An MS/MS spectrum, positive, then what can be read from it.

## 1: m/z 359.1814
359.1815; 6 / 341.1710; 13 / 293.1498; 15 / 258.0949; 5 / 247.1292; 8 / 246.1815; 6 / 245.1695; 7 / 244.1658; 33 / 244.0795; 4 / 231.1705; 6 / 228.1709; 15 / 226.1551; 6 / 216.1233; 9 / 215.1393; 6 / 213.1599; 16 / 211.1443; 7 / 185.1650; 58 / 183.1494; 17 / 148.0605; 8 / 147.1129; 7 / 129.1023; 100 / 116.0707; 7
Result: Tentative composition C16H27N2O7+. Another ion of the same compound would help confirm this. tR 0.6 min.

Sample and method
Organism or sample type: Methylibium sp. YR605
Mass spectrometer: Q Exactive
Study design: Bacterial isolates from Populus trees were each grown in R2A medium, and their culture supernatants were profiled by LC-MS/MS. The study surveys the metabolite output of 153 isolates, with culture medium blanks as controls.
Extract: methanol-water (1:1)
Method: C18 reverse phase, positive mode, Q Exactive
Medium: R2A
Material: culture supernatant
Strain: Methylibium sp. YR605
Study: Populus trees 153 microbial isolates
MassIVE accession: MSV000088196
